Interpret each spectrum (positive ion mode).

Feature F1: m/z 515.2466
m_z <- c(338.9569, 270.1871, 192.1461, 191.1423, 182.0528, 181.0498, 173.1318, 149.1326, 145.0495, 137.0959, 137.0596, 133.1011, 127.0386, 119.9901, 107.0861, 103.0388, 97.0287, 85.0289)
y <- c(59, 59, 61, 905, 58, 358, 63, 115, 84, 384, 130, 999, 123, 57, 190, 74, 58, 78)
label <- c(NA, NA, NA, "C13H19O+", NA, "C9H9O4+", "C13H17+", "C11H17+", "C6H9O4+", "C9H13O+", "C8H9O2+", "C10H13+", "C6H7O3+", NA, "C8H11+", "C4H7O3+", "C5H5O2+", "C4H5O2+")
Annotation?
Ion C25H39O11+, likely [M+H]+ of C25H38O11; structure open. Elutes at 7.9 min.
Chance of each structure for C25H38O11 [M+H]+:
  CC1=CC(=O)CC(C)(C)C1C=CC(C)OC1OC(COC(=O)CC(C)(O)CC(=O)O)C(O)C(O)C1O (in silico): 0.09
  CC1=CC(=O)CC(C)(C)C1C=CC(C)OC1OC(CO)C(O)C(OC(=O)CC(C)(O)CC(=O)O)C1O (in silico): 0.07
  something else: 0.84

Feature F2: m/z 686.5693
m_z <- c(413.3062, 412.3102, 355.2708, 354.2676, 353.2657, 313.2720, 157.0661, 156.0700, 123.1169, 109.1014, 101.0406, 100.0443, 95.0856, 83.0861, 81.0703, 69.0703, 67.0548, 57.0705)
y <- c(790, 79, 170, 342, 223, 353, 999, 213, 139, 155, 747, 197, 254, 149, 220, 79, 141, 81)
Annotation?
By mass alone: 123.1169 C9H15+, 109.1014 C8H13+, 95.0856 C7H11+, 83.0861 C6H11+, 81.0703 C6H9+, 69.0703 C5H9+, 67.0548 C5H7+, 57.0705 C4H9+. No confident formula. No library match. Elutes at 11.3 min.

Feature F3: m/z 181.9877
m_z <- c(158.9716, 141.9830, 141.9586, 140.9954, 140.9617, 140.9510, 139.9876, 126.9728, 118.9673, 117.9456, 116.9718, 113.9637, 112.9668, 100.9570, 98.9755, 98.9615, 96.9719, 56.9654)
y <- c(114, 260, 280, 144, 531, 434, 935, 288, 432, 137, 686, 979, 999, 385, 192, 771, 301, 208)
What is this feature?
Reads as inorganic or metal-containing ion. Elutes at 14.3 min.

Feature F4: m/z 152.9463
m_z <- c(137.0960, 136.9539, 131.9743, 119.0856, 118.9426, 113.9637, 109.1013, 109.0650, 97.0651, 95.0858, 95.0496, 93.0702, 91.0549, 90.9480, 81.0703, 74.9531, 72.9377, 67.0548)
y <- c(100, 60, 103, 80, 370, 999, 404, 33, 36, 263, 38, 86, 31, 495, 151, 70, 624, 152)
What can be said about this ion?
Reads as inorganic or metal-containing ion. Elutes at 4.1 min.

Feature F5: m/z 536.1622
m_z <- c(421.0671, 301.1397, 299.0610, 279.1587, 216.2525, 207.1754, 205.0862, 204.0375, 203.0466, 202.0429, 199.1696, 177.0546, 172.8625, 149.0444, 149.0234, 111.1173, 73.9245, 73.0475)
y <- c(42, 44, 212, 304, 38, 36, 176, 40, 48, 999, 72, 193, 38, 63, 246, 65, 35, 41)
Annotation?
Reads as siloxane background ion. A better scan would help confirm this. Elutes at 3.3 min.

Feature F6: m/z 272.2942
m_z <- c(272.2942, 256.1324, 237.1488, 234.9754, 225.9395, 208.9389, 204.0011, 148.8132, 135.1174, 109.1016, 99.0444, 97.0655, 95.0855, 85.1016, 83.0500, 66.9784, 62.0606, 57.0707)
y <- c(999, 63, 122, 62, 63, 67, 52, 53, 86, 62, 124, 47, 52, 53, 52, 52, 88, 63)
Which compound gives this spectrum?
Tentative composition C17H38NO+. The call may need more than this one scan. Elutes at 8.3 min.

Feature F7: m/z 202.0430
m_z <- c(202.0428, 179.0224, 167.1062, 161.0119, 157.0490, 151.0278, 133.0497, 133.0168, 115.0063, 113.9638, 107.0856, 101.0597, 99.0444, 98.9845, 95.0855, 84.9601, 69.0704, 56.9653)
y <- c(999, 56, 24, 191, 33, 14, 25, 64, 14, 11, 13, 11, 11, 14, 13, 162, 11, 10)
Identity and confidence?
No confident formula. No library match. Elutes at 2.6 min.

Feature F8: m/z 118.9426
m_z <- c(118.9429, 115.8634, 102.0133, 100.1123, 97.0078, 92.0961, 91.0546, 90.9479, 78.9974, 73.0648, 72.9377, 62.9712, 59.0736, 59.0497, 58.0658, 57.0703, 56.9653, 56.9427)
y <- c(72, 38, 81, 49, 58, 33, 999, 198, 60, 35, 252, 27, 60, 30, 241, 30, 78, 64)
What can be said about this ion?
Precursor loses CO to 90.9479, CH2O2 to 72.9377. No confident formula. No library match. Elutes at 2.1 min.

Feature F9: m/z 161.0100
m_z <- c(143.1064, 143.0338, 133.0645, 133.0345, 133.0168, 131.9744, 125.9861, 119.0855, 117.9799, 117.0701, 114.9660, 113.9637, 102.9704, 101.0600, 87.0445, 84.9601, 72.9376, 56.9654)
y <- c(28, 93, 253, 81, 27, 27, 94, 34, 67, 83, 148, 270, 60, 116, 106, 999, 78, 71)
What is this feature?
Reads as inorganic or metal-containing ion. Elutes at 1.8 min.

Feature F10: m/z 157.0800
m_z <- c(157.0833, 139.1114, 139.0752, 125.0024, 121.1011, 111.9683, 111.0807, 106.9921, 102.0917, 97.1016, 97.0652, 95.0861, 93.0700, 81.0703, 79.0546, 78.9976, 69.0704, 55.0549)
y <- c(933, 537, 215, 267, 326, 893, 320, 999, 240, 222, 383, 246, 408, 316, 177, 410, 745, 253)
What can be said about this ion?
By mass alone: 97.1016 C7H13+, 95.0861 C7H11+, 93.0700 C7H9+, 81.0703 C6H9+, 79.0546 C6H7+, 69.0704 C5H9+, 55.0549 C4H7+. No confident formula. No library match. Elutes at 6.4 min.

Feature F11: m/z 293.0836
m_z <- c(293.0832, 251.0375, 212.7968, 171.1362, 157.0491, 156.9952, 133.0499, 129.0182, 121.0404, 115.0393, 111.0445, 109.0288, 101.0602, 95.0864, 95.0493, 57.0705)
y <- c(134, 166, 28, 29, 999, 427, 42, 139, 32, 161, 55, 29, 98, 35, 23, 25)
label <- c("C15H17O4S+ precursor", "C12H11O4S+ (loss of C3H6)", NA, NA, "C7H9O4+", "C6H5O3S+ from *S(=O)(=O)c1ccc(O)cc1", "C5H9O4+", "C5H5O4+", NA, "C5H7O3+", "C6H7O2+", NA, "C5H9O2+", NA, NA, NA)
Annotation?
Likely 4-((4-Isopropoxyphenyl)sulfonyl)phenol, CC(C)Oc1ccc(S(=O)(=O)c2ccc(O)cc2)cc1 (C15H16O4S, [M+H]+). Elutes at 9.0 min.
Chance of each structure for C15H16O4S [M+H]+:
  4-((4-Isopropoxyphenyl)sulfonyl)phenol, CC(C)Oc1ccc(S(=O)(=O)c2ccc(O)cc2)cc1: 0.87
  something else: 0.13

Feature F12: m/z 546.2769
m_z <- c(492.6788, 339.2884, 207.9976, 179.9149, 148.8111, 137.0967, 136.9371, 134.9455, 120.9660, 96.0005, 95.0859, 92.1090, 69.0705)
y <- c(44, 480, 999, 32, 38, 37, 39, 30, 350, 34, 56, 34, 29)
label <- c(NA, NA, "C3H8NNaO6P+", NA, NA, NA, NA, NA, NA, NA, "C7H11+", NA, NA)
Identity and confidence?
Likely the lipid LPS 18:1 (C24H46NO9P, [M+Na]+). Elutes at 9.0 min.

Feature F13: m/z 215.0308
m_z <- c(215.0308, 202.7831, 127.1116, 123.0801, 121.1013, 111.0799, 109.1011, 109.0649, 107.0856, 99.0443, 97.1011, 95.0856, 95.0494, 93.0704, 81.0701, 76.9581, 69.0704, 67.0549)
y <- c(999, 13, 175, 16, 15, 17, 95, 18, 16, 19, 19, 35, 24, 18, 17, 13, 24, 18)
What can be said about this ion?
Tentative composition C10H8NaO4+. This ion alone may not settle the call. Elutes at 8.2 min.

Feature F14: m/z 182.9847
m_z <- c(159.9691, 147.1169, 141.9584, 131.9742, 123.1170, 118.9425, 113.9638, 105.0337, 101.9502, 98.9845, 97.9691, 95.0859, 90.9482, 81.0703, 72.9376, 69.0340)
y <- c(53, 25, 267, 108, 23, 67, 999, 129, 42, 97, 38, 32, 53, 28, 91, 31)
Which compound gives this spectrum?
Reads as inorganic or metal-containing ion. Elutes at 3.1 min.

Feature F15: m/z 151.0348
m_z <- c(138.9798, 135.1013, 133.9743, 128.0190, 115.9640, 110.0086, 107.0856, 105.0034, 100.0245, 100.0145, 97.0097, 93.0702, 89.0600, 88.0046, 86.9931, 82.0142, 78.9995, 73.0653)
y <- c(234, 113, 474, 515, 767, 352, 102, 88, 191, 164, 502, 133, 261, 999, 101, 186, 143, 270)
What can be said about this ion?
No confident formula. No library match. Elutes at 14.3 min.

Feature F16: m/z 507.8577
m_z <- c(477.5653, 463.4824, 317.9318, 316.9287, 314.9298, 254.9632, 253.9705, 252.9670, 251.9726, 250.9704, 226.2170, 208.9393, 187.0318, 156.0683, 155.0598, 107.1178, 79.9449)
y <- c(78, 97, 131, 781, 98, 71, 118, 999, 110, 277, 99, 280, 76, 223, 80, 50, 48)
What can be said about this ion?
Reads as inorganic or metal-containing ion. Elutes at 9.0 min.

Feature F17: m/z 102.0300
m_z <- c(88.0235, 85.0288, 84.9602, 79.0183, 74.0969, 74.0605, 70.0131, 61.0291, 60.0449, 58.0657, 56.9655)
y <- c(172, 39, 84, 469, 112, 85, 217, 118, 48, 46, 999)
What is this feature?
By mass alone: 61.0291 C2H5O2+. No confident formula. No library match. Elutes at 14.8 min.

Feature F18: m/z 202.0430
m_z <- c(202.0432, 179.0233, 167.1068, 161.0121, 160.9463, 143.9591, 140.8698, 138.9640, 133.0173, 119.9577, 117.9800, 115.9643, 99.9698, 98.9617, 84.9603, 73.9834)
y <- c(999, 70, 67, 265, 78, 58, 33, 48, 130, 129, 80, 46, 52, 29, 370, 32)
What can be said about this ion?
Reads as inorganic or metal-containing ion. Elutes at 14.3 min.

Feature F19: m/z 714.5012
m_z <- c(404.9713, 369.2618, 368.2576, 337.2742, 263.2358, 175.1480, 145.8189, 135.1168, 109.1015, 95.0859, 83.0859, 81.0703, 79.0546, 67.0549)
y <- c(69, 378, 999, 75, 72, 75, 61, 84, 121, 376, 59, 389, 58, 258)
label <- c(NA, NA, NA, "C21H37O3+", "C18H31O+", "C13H19+", NA, "C10H15+", "C8H13+", "C7H11+", "C6H11+", "C6H9+", "C6H7+", "C5H7+")
What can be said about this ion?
Tentatively the lipid PE 34:3 (C39H72NO8P, [M+H]+). Elutes at 14.1 min.

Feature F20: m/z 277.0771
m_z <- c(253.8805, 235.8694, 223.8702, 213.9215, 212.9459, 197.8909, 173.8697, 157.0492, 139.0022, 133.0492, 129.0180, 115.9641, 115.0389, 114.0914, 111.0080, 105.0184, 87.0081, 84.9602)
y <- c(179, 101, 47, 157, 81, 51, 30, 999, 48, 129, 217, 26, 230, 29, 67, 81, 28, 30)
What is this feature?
Candidate ion formulas, none certain: C8H13N4O7+ 0.18. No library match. Elutes at 14.4 min.

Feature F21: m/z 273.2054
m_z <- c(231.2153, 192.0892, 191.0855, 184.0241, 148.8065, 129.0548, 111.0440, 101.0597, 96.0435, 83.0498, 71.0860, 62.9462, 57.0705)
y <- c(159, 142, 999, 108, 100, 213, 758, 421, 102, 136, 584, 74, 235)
label <- c(NA, NA, NA, NA, NA, "C6H9O3+", "C6H7O2+", "C5H9O2+", NA, "C5H7O+", "C5H11+", NA, "C4H9+")
Which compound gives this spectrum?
Ion C15H29O4+, likely [M+H]+ of C15H28O4; structure open. Elutes at 9.8 min.

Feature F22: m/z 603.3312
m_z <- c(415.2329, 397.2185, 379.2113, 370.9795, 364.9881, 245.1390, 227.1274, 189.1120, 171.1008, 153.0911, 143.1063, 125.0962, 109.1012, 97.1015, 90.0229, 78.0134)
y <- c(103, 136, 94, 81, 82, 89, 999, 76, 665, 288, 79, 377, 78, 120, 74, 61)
label <- c("C21H35O8+", NA, "C21H31O6+", NA, NA, "C12H21O5+", "C12H19O4+", "C9H17O4+", "C9H15O3+", "C9H13O2+", "C8H15O2+", "C8H13O+", "C8H13+", "C7H13+", NA, NA)
Annotation?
Tentative composition C30H51O12+. Elutes at 9.1 min.

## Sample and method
The study covers: Bacteria, Fungi
Mass spectrometer: Q Exactive Plus
This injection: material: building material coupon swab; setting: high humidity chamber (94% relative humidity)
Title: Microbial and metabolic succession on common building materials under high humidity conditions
